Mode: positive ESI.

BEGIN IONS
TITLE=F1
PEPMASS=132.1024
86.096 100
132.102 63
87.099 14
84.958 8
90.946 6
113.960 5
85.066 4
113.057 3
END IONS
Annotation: Mass differences fit CH2O2 to 86.096. Tentatively Leucine, CC(C)CC(N)C(=O)O or a related isomer (C6H13NO2, [M+H]+). Class: Carboxylic acids and derivatives. Confidence 0.61. Elutes at 1.7 min.
Candidates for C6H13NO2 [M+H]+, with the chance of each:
  61% Leucine, CC(C)CC(N)C(=O)O
  7% Isoleucine, CCC(C)C(N)C(=O)O
  32% not listed

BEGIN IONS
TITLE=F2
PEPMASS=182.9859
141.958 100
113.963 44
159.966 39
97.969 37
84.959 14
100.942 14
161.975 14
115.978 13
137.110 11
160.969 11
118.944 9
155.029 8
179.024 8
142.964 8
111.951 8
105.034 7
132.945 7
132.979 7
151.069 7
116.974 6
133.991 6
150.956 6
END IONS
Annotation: Reads as inorganic or metal-containing ion. Confidence 0.80. Elutes at 1.7 min.

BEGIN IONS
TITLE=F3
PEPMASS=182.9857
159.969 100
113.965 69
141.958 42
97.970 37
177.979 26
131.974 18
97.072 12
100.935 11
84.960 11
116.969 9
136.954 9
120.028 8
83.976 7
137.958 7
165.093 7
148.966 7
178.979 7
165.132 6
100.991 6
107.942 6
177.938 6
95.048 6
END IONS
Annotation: Reads as inorganic or metal-containing ion. Confidence 0.80. Elutes at 1.7 min.

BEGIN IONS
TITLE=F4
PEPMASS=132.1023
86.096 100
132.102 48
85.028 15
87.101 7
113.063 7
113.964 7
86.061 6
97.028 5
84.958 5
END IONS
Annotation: Mass differences fit CH2O2 to 86.096. Tentatively Leucine, CC(C)CC(N)C(=O)O or a related isomer (C6H13NO2, [M+H]+). Class: Carboxylic acids and derivatives. A better scan would help confirm this. Confidence 0.57. Elutes at 1.7 min.
Candidates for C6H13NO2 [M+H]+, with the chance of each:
  57% Leucine, CC(C)CC(N)C(=O)O
  5% Isoleucine, CCC(C)C(N)C(=O)O
  38% not listed

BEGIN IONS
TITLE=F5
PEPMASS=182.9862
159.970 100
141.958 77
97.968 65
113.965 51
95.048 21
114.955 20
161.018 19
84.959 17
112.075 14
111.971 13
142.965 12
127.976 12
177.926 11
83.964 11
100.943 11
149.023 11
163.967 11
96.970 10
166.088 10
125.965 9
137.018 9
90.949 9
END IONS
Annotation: Reads as inorganic or metal-containing ion. Confidence 0.65. Elutes at 1.7 min.

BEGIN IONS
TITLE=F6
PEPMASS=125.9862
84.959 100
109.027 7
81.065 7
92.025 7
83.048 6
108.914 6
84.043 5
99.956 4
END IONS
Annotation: Reads as inorganic or metal-containing ion. Confidence 0.80. Elutes at 1.7 min.

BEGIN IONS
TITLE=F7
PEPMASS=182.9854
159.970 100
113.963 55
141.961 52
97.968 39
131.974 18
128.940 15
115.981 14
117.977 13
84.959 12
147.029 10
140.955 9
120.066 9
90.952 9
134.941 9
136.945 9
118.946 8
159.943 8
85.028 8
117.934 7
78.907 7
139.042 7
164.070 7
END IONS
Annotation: Reads as inorganic or metal-containing ion. Confidence 0.65. Elutes at 1.7 min.

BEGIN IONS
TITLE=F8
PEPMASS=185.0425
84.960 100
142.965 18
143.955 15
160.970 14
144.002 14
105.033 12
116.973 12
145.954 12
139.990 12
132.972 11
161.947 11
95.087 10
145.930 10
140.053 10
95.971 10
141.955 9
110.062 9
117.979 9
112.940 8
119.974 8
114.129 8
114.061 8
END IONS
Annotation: Ion formula probably C12H9S+. Some main peaks are unassigned, so the spectrum may be mixed. Elutes at 1.7 min.

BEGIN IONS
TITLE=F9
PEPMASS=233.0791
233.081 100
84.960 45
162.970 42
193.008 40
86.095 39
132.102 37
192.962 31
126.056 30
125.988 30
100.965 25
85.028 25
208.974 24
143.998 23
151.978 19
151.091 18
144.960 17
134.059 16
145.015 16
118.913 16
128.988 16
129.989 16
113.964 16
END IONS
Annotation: Low-mass fragments fit 126.056 C6H8NO2+, 85.028 C4H5O2+. No confident formula. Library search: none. Elutes at 1.7 min.

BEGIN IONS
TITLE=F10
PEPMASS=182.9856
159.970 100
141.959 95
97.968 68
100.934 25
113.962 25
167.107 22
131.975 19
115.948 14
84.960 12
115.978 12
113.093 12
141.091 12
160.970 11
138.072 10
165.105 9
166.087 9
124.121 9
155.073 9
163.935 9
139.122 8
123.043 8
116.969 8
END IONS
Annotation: Reads as inorganic or metal-containing ion. Confidence 0.65. Elutes at 1.7 min.

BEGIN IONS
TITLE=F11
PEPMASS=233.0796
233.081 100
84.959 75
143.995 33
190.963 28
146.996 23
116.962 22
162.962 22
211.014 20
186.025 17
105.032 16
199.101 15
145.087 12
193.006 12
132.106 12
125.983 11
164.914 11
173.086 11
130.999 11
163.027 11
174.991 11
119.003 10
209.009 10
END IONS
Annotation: Low-mass fragments fit 145.087 C7H13O3+. No confident formula. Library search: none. Elutes at 1.8 min.

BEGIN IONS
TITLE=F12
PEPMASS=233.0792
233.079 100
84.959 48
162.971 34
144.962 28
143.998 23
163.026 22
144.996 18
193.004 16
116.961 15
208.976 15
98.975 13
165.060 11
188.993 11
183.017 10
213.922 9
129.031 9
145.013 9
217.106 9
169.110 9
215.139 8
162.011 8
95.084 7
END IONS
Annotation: Ion formula probably C11H14NaO4+. Another ion of the same compound would help confirm this. Some main peaks are unassigned, so the spectrum may be mixed. Elutes at 1.8 min.

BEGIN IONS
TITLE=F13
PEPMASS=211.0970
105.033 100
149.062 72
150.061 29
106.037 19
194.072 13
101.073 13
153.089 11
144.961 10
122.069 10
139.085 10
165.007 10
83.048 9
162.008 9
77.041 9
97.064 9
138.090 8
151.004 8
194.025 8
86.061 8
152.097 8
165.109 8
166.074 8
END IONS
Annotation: Ion formula C11H15O4+; adduct and structure open. A better scan would help confirm this. Some main peaks are unassigned, so the spectrum may be mixed. Elutes at 1.8 min.

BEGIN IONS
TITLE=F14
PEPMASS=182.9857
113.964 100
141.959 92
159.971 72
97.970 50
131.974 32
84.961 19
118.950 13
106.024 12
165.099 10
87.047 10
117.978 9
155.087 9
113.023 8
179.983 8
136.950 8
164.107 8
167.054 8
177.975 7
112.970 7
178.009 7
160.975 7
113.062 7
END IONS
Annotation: Reads as inorganic or metal-containing ion. Confidence 0.80. Elutes at 1.8 min.

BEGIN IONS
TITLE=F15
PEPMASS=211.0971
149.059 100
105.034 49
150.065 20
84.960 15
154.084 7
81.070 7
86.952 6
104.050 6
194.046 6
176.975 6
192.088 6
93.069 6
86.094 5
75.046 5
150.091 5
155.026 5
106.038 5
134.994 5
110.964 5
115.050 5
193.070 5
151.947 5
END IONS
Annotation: C11H15O4+; most likely C11H14O4 as [M+H]+. No structure assigned. A better scan would help confirm this. Confidence 0.86. Elutes at 1.8 min.
Candidates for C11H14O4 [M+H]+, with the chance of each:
  36% 2-(2-Hydroxyethoxy)ethyl benzoate, O=C(OCCOCCO)c1ccccc1
  64% not listed

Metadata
Sample origin: Homo sapiens
Instrument: maXis
Clinical group: rotavirus vaccine responder
Cesarean delivery: No
Extract: 90% ethanol
Material: stool
Treatment: antibiotic use: <6 months
Data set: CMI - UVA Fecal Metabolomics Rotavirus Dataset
Tags: CMI, GNPS, Fecal, Metabolomics
MassIVE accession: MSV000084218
